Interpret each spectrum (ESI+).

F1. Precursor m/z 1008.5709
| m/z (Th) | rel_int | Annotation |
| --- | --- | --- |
| 779.465 | 100 |  |
| 1008.569 | 74 | precursor |
| 680.397 | 64 |  |
| 780.467 | 46 |  |
| 567.311 | 34 |  |
| 681.399 | 24 |  |
| 468.244 | 23 |  |
| 226.118 | 20 |  |
| 230.112 | 20 |  |
| 339.200 | 16 |  |
| 581.330 | 15 |  |
| 781.469 | 12 |  |
| 652.399 | 11 |  |
| 438.271 | 10 |  |
| 325.186 | 10 |  |
| 568.316 | 9 |  |
| 329.181 | 9 |  |
| 197.127 | 9 |  |
| 455.284 | 7 |  |
| 751.472 | 7 |  |
| 169.133 | 6 | C9H17N2O+ |
| 539.315 | 6 |  |
| 213.123 | 5 | C10H17N2O3+ |
| 682.404 | 5 |  |
| 340.203 | 5 |  |
| 371.189 | 5 |  |
| 244.129 | 4 |  |
| 627.346 | 4 |  |
Call: Tentatively CCC(C)C(NC(=O)C(CCC(=O)O)NC(=O)C(CC(C)C)NC(=O)C(CCC(N)=O)NC(=O)C1CCCN1C(=O)C(N)C(C)C)C(=O)NC(C(=O)N1CCCC1C(=O)NC(CC(N)=O)C(=O)O)C(C)C or a related isomer (C46H77N11O14, [M+H]+). Confidence 0.63. Elutes at 3.7 min.
Chance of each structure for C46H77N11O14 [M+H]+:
- CCC(C)C(NC(=O)C(CCC(=O)O)NC(=O)C(CC(C)C)NC(=O)C(CCC(N)=O)NC(=O)C1CCCN1C(=O)C(N)C(C)C)C(=O)NC(C(=O)N1CCCC1C(=O)NC(CC(N)=O)C(=O)O)C(C)C (63%)
- none of these (37%)

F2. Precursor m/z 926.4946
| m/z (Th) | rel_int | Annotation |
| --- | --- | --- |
| 926.496 | 100 | precursor |
| 682.390 | 60 |  |
| 683.396 | 39 |  |
| 583.324 | 29 |  |
| 554.335 | 18 |  |
| 827.425 | 17 |  |
| 169.132 | 17 |  |
| 197.130 | 17 | C10H17N2O2+ |
| 342.182 | 16 |  |
| 455.264 | 13 |  |
| 341.181 | 12 |  |
| 245.115 | 11 |  |
| 244.127 | 11 |  |
| 571.362 | 11 |  |
| 555.335 | 10 |  |
| 294.182 | 10 |  |
| 923.010 | 10 |  |
| 355.163 | 10 |  |
| 684.394 | 10 |  |
| 828.428 | 9 |  |
| 373.170 | 9 |  |
| 441.256 | 9 |  |
| 654.398 | 8 |  |
| 148.061 | 8 |  |
| 731.380 | 8 |  |
| 213.121 | 8 |  |
| 230.110 | 8 |  |
| 358.213 | 8 |  |
Call: C45H68N9O12+; most likely C45H67N9O12 as [M+H]+. No structure assigned. Confidence 0.76. Elutes at 3.7 min.

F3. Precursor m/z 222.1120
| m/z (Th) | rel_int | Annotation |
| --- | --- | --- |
| 120.080 | 100 | C8H10N+ |
| 103.054 | 39 | C8H7+ |
| 135.092 | 16 |  |
| 121.081 | 14 |  |
| 178.060 | 11 |  |
| 104.058 | 11 |  |
| 79.062 | 8 |  |
| 161.105 | 8 |  |
| 93.073 | 7 |  |
| 110.069 | 7 |  |
| 103.073 | 7 |  |
| 73.973 | 6 |  |
| 165.145 | 6 |  |
| 112.044 | 6 |  |
| 209.069 | 6 |  |
| 105.037 | 6 |  |
| 193.076 | 6 |  |
| 90.045 | 6 |  |
| 107.053 | 6 |  |
| 111.055 | 5 |  |
| 183.113 | 5 |  |
| 179.103 | 5 |  |
| 164.000 | 5 |  |
| 184.090 | 5 |  |
| 209.006 | 5 |  |
| 203.041 | 5 |  |
| 149.031 | 5 |  |
| 157.079 | 5 |  |
Call: C12H16NO3+; most likely C12H15NO3 as [M+H]+. No structure assigned. Confidence 0.82. Elutes at 3.7 min.
Chance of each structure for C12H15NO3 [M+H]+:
- 3-phenyl-2-(propanoylamino)propanoic acid, CCC(=O)NC(Cc1ccccc1)C(=O)O (10%)
- none of these (90%)

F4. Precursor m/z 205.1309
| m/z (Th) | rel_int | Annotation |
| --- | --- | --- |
| 105.070 | 100 | C8H9+ |
| 103.056 | 42 | C8H7+ |
| 143.068 | 20 |  |
| 144.076 | 18 |  |
| 118.065 | 17 | C8H8N+ (loss of C4H9NO) |
| 79.057 | 14 |  |
| 130.065 | 13 | C9H8N+ (loss of C3H9NO) |
| 101.059 | 12 |  |
| 150.028 | 12 |  |
| 87.047 | 12 |  |
| 87.104 | 11 |  |
| 122.088 | 11 |  |
| 130.087 | 11 |  |
| 104.059 | 11 |  |
| 138.988 | 11 |  |
| 107.074 | 10 |  |
| 159.087 | 10 |  |
| 162.072 | 10 |  |
| 106.072 | 10 |  |
| 86.092 | 10 |  |
| 132.076 | 10 |  |
| 145.096 | 10 |  |
| 192.135 | 9 |  |
| 145.061 | 9 |  |
| 147.092 | 9 | C9H11N2+ (loss of C3H6O) |
| 181.074 | 9 |  |
| 134.072 | 9 |  |
| 157.082 | 9 |  |
Call: Ion formula probably C12H17N2O+. This scan alone may not settle the call. Confidence 0.53. Elutes at 3.9 min.

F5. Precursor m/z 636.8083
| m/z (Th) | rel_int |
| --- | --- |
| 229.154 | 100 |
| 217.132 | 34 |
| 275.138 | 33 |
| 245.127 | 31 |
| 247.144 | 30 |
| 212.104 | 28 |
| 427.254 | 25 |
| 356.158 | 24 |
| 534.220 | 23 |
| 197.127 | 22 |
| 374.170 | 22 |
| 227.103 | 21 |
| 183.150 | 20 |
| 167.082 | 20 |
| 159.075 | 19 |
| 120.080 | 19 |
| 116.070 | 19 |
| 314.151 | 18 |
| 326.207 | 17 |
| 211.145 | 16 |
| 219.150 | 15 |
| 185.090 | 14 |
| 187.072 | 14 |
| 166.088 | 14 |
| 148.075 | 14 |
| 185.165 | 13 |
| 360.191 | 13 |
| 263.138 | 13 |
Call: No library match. No formula scored well. By mass alone: 116.070 C5H10NO2+. Elutes at 3.9 min.

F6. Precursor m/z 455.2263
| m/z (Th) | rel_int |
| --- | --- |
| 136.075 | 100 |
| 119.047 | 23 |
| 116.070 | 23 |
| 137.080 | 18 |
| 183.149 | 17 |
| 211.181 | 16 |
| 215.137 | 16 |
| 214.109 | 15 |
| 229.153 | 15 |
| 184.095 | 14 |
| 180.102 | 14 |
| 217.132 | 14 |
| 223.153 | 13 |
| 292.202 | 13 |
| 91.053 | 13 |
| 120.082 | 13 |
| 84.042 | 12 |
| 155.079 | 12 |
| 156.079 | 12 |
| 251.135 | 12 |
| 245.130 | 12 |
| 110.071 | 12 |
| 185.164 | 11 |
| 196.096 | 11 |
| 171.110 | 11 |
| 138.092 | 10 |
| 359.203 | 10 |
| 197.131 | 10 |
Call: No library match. No formula scored well. By mass alone: 116.070 C5H10NO2+. Elutes at 4.0 min.

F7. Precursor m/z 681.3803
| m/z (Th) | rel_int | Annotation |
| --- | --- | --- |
| 467.247 | 100 |  |
| 213.123 | 98 | C10H17N2O3+ |
| 354.167 | 77 |  |
| 225.124 | 67 | C11H17N2O3+ |
| 215.138 | 67 |  |
| 439.253 | 62 |  |
| 229.154 | 48 | C11H21N2O3+ |
| 245.126 | 47 |  |
| 244.127 | 41 |  |
| 211.144 | 39 | C11H19N2O2+ |
| 183.150 | 33 | C10H19N2O+ |
| 197.127 | 33 |  |
| 86.097 | 28 | C5H12N+ |
| 116.070 | 25 | C5H10NO2+ |
| 217.081 | 21 | C8H13N2O5+ |
| 340.091 | 21 |  |
| 341.186 | 21 |  |
| 468.248 | 21 | C21H34N5O7+ |
| 244.091 | 21 |  |
| 395.226 | 21 |  |
| 102.054 | 21 |  |
| 87.099 | 20 |  |
| 230.110 | 20 |  |
| 396.187 | 20 |  |
| 183.115 | 20 | C14H15+ |
| 355.167 | 20 |  |
| 167.119 | 20 | C9H15N2O+ |
| 243.136 | 20 |  |
Call: Ion formula probably C32H53N6O10+. This scan alone may not settle the call. Confidence 0.70. Elutes at 4.1 min.

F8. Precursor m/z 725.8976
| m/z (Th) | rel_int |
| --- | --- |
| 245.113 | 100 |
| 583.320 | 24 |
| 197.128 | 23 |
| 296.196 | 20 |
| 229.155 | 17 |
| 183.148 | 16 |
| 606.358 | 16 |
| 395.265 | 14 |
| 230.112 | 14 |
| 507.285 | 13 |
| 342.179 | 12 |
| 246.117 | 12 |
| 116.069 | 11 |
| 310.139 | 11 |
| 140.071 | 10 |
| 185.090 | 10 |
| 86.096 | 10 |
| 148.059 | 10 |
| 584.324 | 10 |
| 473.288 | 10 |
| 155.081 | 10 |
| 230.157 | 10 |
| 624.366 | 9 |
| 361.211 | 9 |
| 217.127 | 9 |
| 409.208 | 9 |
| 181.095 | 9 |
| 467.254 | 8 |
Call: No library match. No formula scored well. By mass alone: 116.069 C5H10NO2+, 86.096 C5H12N+. Elutes at 4.2 min.

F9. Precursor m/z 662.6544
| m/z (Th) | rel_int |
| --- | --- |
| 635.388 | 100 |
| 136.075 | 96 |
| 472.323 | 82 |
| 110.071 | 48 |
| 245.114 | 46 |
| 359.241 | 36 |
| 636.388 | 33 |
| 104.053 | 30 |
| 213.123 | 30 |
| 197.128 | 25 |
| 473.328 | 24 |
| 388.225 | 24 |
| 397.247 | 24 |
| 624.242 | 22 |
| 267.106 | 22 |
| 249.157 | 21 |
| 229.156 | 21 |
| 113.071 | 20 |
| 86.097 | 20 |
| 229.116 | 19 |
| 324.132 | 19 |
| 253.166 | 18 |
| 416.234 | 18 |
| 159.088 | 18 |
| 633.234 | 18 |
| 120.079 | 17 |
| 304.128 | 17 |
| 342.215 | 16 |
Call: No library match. No formula scored well. By mass alone: 86.097 C5H12N+. Commonly read as 86.097 (leucine or isoleucine immonium), though other structures fit. Elutes at 4.2 min.

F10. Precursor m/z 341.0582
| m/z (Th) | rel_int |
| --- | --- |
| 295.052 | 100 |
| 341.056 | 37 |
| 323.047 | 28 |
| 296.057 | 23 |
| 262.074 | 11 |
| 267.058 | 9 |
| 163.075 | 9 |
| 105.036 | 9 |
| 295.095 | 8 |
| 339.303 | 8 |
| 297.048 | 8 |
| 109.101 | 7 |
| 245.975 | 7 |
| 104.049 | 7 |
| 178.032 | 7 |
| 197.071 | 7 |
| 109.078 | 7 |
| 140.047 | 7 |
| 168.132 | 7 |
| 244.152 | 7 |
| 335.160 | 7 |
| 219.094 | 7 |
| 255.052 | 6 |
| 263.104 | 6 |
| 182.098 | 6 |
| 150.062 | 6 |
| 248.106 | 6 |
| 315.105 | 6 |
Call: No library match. Candidate ion formulas, none certain: C14H11F2N2O6+ (score 0.61, explains 76%). Top candidate: [M+H]+ of C14H10F2N2O6. Under C14H11F2N2O6+: assigned ions: 323.047 C14H9F2N2O5+, 295.052 C13H9F2N2O4+, 267.058 C12H9F2N2O3+, 178.032 C6H6F2NO3+, 163.075 C10H11O2+, 105.036 C4H6FO2+. Mass differences fit H2O to 323.047, CH2O2 to 295.052. Elutes at 4.4 min.

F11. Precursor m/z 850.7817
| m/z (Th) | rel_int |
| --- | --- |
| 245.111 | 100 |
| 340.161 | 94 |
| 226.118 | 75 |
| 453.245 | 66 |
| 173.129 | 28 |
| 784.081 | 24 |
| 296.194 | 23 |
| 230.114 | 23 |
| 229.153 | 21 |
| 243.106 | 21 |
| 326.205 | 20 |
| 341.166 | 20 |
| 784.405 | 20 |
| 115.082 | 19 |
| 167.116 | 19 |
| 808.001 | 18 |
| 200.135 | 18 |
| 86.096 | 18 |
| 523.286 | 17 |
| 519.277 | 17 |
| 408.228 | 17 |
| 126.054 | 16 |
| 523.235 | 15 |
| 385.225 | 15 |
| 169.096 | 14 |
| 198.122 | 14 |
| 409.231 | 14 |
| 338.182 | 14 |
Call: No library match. No formula scored well. By mass alone: 86.096 C5H12N+. Commonly read as 86.096 (leucine or isoleucine immonium), though other structures fit. Elutes at 4.5 min.

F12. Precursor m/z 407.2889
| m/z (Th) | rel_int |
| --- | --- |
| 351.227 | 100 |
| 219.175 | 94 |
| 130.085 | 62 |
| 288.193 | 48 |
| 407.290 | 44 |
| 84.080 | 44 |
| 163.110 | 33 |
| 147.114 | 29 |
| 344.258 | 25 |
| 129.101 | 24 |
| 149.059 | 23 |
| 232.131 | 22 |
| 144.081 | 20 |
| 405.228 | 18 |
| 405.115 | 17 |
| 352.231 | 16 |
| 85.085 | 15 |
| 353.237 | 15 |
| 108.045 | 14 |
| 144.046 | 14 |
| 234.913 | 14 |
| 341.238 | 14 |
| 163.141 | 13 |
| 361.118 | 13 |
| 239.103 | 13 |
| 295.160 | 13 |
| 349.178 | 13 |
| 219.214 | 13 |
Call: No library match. No formula scored well. Mass differences fit C4H8 to 351.227. By mass alone: 84.080 C5H10N+. Commonly read as 84.080 (lysine or pipecolate immonium), though other structures fit. Elutes at 4.8 min.

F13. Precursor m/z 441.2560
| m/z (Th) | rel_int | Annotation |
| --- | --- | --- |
| 441.257 | 100 | precursor |
| 226.069 | 20 |  |
| 285.106 | 16 | C10H18N2NaO6+ |
| 423.238 | 11 |  |
| 172.097 | 10 | C8H14NO3+ |
| 339.209 | 9 | C14H31N2O7+ |
| 227.069 | 8 |  |
| 359.244 | 8 |  |
| 246.112 | 8 |  |
| 398.208 | 8 |  |
| 176.067 | 8 | C8H11NNaO2+ |
| 124.040 | 7 | C6H6NO2+ |
| 193.073 | 7 |  |
| 214.097 | 7 |  |
| 328.897 | 7 |  |
| 101.108 | 7 | C5H13N2+ |
| 367.150 | 7 |  |
| 134.972 | 7 |  |
| 140.000 | 7 |  |
| 238.182 | 7 | C14H24NO2+ |
| 103.078 | 7 |  |
| 105.070 | 7 | C8H9+ |
| 135.083 | 7 |  |
| 214.064 | 7 |  |
| 161.000 | 6 |  |
| 358.095 | 6 |  |
| 368.216 | 6 |  |
| 130.085 | 6 | C6H12NO2+ |
Call: Ion formula probably C20H38N2NaO7+. Another ion of the same compound would help confirm this. Confidence 0.64. Elutes at 4.8 min.

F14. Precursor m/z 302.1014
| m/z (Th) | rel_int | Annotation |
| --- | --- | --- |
| 137.060 | 100 | C8H9O2+ |
| 120.044 | 96 | C7H6NO+ |
| 165.054 | 34 | C9H9O3+ |
| 138.058 | 14 |  |
| 194.141 | 11 |  |
| 113.073 | 9 |  |
| 122.035 | 9 |  |
| 84.977 | 9 |  |
| 91.059 | 8 |  |
| 166.055 | 8 |  |
| 121.051 | 8 | C4H9O4+ |
| 177.092 | 8 | C11H13O2+ |
| 159.092 | 7 |  |
| 128.113 | 7 |  |
| 110.073 | 7 |  |
| 98.973 | 7 |  |
| 121.028 | 7 | C7H5O2+ |
| 149.143 | 7 |  |
| 286.192 | 7 |  |
| 92.049 | 6 | C6H6N+ |
| 104.945 | 6 |  |
| 125.071 | 6 |  |
| 133.001 | 6 |  |
| 163.042 | 6 |  |
| 220.904 | 6 |  |
| 241.034 | 6 |  |
| 192.102 | 6 |  |
| 235.081 | 6 |  |
Call: C16H16NO5+; most likely C16H15NO5 as [M+H]+. No structure assigned. Confidence 0.82. Elutes at 5.0 min.
Chance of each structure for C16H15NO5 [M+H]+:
- 2-[2-(3,5-dihydroxyphenyl)propanoylamino]benzoic acid, CC(C(=O)Nc1ccccc1C(=O)O)c1cc(O)cc(O)c1 (14%)
- 2-[2-(3,4-dihydroxyphenyl)propanoylamino]benzoic acid, CC(C(=O)Nc1ccccc1C(=O)O)c1ccc(O)c(O)c1 (4%)
- none of these (82%)

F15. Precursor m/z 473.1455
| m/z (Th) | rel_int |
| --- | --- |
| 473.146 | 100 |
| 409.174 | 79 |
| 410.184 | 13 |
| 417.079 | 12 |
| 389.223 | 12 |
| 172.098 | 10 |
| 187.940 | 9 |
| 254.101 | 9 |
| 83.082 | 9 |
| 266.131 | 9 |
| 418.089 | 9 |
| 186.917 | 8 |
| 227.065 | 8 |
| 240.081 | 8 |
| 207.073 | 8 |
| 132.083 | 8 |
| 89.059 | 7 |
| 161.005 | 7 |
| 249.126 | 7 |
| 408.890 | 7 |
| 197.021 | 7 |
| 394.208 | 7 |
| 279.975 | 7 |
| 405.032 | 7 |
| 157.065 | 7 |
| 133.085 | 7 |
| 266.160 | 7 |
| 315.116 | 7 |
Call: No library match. Candidate ion formulas, none certain: C21H27N2NaO7P+ (score 0.11, explains 77%). By mass alone: 89.059 C4H9O2+. Elutes at 5.4 min.

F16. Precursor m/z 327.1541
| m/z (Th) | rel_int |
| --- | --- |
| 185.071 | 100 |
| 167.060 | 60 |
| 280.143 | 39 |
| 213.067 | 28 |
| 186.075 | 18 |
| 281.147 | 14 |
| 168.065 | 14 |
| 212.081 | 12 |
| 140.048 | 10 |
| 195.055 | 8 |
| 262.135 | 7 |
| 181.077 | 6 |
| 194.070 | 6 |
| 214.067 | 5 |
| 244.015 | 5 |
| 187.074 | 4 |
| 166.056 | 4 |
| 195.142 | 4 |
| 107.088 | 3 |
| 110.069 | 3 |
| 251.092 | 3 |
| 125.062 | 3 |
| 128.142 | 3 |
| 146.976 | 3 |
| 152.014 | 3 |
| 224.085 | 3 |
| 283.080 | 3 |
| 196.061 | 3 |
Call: C18H20N3O3+; most likely C18H19N3O3 as [M+H]+. No structure assigned. The selected precursor is its M+1 isotope peak. Confidence 0.83. Elutes at 6.1 min.

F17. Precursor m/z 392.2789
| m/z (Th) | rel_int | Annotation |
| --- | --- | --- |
| 219.173 | 100 | C15H23O+ |
| 132.102 | 72 | C6H14NO2+ |
| 163.112 | 39 | C11H15O+ |
| 149.024 | 30 | C8H5O3+ |
| 149.058 | 19 | C9H9O2+ |
| 203.139 | 16 |  |
| 220.186 | 16 |  |
| 86.095 | 15 | C5H12N+ |
| 64.002 | 12 |  |
| 311.186 | 12 |  |
| 176.046 | 11 |  |
| 339.014 | 11 |  |
| 227.155 | 11 |  |
| 259.929 | 11 |  |
| 208.127 | 11 |  |
| 346.225 | 10 |  |
| 305.123 | 10 |  |
| 239.097 | 10 |  |
| 249.107 | 10 |  |
| 261.132 | 10 |  |
| 280.156 | 10 | C15H22NO4+ |
| 234.142 | 10 |  |
| 390.169 | 10 |  |
| 225.092 | 9 |  |
| 307.135 | 9 |  |
| 176.891 | 9 |  |
| 157.017 | 9 |  |
| 363.282 | 9 |  |
Call: Ion formula probably C23H38NO4+. Confidence 0.81. Elutes at 6.5 min.

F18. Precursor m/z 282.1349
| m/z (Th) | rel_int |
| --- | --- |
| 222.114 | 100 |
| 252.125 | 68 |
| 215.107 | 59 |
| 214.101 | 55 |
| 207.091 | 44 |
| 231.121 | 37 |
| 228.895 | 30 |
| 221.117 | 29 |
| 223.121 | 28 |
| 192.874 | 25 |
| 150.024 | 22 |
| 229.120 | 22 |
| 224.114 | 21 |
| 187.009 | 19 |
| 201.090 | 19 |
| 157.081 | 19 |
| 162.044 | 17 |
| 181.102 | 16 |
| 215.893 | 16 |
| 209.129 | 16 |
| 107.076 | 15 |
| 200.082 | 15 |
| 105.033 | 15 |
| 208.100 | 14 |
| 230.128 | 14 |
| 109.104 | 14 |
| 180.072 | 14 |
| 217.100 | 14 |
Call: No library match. No formula scored well. Mass differences fit CH2O to 252.125, C2H4O2 to 222.114. Elutes at 8.1 min.

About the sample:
Source given for the study: environmental samples
Instrument: maXis
Preparation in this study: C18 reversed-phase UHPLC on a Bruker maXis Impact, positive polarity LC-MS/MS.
Setting: cave
Material: bacterial isolate
Data set: Cave Bacteria Metabolic Profiling
Accession: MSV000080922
